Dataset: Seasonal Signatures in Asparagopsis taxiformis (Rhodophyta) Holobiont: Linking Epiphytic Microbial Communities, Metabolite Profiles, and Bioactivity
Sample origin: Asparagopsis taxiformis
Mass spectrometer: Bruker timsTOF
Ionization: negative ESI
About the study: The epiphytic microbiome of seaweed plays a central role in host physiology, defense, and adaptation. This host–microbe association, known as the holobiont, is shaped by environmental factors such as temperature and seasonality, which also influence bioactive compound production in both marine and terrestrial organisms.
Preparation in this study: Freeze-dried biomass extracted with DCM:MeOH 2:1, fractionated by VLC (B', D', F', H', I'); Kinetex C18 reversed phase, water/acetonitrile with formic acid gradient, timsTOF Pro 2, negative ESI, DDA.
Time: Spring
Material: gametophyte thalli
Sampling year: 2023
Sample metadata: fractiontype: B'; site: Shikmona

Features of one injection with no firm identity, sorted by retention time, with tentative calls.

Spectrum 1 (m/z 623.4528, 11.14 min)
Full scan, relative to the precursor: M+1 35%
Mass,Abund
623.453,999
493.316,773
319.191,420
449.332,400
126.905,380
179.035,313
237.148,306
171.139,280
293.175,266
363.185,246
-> Ion C36H63O8-, likely [M-H]- of C36H64O8; structure open. This scan alone may not settle the call. Confidence 0.78.
Assigned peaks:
  171.139 C10H19O2-
  179.035 C9H7O4-
  293.175 C17H25O4-
  319.191 C19H27O4-
  493.316 C28H45O7-
  623.453 C36H63O8- (precursor)

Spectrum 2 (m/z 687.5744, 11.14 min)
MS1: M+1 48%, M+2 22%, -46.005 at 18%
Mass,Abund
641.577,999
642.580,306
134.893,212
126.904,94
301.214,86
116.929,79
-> Reads as inorganic or metal-containing ion. Confidence 0.80.

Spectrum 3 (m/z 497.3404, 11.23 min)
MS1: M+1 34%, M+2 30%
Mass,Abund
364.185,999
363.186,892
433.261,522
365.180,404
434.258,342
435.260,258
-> Best ion formula, uncertain: C29H50ClO4-. This ion alone may not settle the call. Some main peaks are unassigned, so the spectrum may be mixed.

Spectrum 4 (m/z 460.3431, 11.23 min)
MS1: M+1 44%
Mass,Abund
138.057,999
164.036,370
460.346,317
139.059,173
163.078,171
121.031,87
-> Best ion formula, uncertain: C28H46NO4-. Confidence 0.54.
Assigned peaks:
  121.031 C7H5O2-
  138.057 C7H8NO2-
  164.036 C8H6NO3-
  460.346 C28H46NO4- (precursor)
Possible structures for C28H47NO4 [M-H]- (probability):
  CC(=CCOC(=O)CCC1=C(C)C(O)=NC1=O)CCCC(C)CCCC(C)CCCC(C)C, p=0.45
  other, p=0.55

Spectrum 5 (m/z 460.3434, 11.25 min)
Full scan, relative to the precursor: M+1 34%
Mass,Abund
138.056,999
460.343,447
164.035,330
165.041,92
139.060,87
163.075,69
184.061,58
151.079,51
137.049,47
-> Best ion formula, uncertain: C28H46NO4-. Confidence 0.54.
Assigned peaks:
  138.056 C7H8NO2-
  164.035 C8H6NO3-
  184.061 C8H10NO4-
  460.343 C28H46NO4- (precursor)
Possible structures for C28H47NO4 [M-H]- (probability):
  CC(=CCOC(=O)CCC1=C(C)C(O)=NC1=O)CCCC(C)CCCC(C)CCCC(C)C, p=0.45
  other, p=0.55

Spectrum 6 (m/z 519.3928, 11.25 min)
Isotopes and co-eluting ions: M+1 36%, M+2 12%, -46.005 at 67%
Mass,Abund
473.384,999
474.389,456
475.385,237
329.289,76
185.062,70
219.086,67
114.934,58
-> Best ion formula, uncertain: C28H55O8-. This scan alone may not settle the call. Confidence 0.80.
Assigned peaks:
  473.384 C27H53O6- (CH2O2 lost)

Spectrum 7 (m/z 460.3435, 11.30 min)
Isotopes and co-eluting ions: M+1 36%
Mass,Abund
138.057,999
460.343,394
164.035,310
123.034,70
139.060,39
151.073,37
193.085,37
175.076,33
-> Best ion formula, uncertain: C28H46NO4-. Confidence 0.54.
Assigned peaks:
  138.057 C7H8NO2-
  164.035 C8H6NO3-
  460.343 C28H46NO4- (precursor)
Possible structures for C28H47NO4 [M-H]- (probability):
  CC(=CCOC(=O)CCC1=C(C)C(O)=NC1=O)CCCC(C)CCCC(C)CCCC(C)C, p=0.45
  other, p=0.55

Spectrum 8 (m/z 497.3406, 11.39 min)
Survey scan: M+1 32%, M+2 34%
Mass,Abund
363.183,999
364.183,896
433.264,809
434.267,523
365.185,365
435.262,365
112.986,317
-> Best ion formula, uncertain: C29H50ClO4-. This ion alone may not settle the call. Some main peaks are unassigned, so the spectrum may be mixed.

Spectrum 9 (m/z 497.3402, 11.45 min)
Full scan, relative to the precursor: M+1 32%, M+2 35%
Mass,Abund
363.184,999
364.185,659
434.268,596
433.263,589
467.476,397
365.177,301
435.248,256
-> Best ion formula, uncertain: C29H50ClO4-. This ion alone may not settle the call. Some main peaks are unassigned, so the spectrum may be mixed.

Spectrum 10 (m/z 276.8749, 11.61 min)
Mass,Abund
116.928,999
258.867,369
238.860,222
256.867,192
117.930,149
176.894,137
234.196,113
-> Reads as inorganic or metal-containing ion. Confidence 0.80.

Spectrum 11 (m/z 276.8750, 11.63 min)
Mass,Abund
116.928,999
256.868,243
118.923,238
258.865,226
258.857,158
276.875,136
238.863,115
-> Reads as inorganic or metal-containing ion. Confidence 0.80.

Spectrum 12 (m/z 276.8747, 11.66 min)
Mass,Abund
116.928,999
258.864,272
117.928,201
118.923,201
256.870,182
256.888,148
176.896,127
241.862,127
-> Reads as inorganic or metal-containing ion. Confidence 0.80.

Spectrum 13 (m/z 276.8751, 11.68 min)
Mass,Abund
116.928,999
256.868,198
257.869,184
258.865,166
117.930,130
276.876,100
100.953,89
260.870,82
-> Reads as inorganic or metal-containing ion. Confidence 0.80.

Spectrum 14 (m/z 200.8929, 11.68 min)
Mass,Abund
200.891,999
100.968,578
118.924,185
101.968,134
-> Reads as inorganic or metal-containing ion. This scan alone may not settle the call. Confidence 0.78.

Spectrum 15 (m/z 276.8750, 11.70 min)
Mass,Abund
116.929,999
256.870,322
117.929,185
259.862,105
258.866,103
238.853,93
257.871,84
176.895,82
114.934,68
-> Reads as inorganic or metal-containing ion. Confidence 0.80.

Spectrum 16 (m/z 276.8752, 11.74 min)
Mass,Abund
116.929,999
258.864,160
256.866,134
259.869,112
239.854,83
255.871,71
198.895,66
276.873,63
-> Reads as inorganic or metal-containing ion. Confidence 0.80.

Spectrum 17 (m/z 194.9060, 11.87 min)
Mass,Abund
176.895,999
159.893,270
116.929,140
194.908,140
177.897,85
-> Reads as inorganic or metal-containing ion. Confidence 0.80.

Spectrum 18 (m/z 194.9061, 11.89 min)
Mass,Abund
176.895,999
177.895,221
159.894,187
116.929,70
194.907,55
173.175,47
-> Reads as inorganic or metal-containing ion. Confidence 0.80.

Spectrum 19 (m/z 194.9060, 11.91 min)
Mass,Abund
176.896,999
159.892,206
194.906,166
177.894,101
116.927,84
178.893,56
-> Reads as inorganic or metal-containing ion. Confidence 0.80.

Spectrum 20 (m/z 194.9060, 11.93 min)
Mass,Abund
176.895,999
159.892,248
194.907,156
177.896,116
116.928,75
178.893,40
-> Reads as inorganic or metal-containing ion. Confidence 0.80.

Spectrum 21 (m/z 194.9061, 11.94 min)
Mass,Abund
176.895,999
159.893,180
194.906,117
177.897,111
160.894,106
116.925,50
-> Reads as inorganic or metal-containing ion. Confidence 0.80.

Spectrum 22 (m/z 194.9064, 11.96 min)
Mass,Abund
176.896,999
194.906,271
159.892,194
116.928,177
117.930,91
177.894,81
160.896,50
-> Reads as inorganic or metal-containing ion. Confidence 0.80.

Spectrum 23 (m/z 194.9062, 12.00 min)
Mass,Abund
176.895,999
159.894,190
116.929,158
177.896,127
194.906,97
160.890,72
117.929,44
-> Reads as inorganic or metal-containing ion. Confidence 0.80.

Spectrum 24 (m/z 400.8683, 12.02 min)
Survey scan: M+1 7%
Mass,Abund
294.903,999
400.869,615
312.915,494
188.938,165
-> Reads as inorganic or metal-containing ion. Confidence 0.80.

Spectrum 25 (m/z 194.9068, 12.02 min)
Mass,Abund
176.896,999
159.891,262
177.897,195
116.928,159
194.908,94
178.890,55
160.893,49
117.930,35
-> Reads as inorganic or metal-containing ion. Confidence 0.80.

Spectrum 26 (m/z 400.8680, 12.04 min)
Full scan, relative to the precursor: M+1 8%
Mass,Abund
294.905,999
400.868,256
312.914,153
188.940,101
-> Reads as inorganic or metal-containing ion. Confidence 0.80.

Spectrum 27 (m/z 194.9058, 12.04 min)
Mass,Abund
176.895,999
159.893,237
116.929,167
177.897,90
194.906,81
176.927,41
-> Reads as inorganic or metal-containing ion. Confidence 0.80.

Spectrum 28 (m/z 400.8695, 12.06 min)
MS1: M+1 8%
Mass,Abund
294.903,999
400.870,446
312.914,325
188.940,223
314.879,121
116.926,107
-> Reads as inorganic or metal-containing ion. Confidence 0.80.

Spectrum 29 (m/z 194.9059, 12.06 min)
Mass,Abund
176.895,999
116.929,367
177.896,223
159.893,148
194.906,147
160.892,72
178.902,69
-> Reads as inorganic or metal-containing ion. Confidence 0.80.
